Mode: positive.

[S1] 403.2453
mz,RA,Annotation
55.0546,1,C4H7+
57.0703,1,C4H9+
67.0544,2,C5H7+
69.0701,1,C5H9+
81.0700,4,C6H9+
83.0855,2,C6H11+
95.0854,6,C7H11+
97.1010,1,C7H13+
109.1013,3,C8H13+
121.1005,1,C9H13+
123.1168,2,C9H15+
127.1114,1,C8H15O+
135.1164,1,C10H15+
137.1324,1,C10H17+
151.1478,1,C11H19+
207.2101,1,C15H27+ loss of C7H9NaO5
247.2412,2,C18H31+ loss of C4H5NaO5
255.2316,2,C16H31O2+ loss of C6H5NaO3
265.2520,1,C18H33O+ loss of C4H3NaO4
277.1035,1,C13H18NaO5+ loss of C9H18
283.2623,13,C18H35O2+ loss of C4HNaO3
284.2652,4,
403.2436,100,C22H36NaO5+ (precursor)
Result: Tentative composition C22H36NaO5+. Estimated probability 0.76. Observed at 7.4 min.

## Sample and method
Sample origin: Homo sapiens
Acquired on: Q Exactive
Study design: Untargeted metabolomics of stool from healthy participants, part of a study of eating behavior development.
Clinical group: healthy
Material: stool
Extract: ethanol-water (9:1)
Method: C18 RP-UHPLC, Q Exactive, positive mode
Title: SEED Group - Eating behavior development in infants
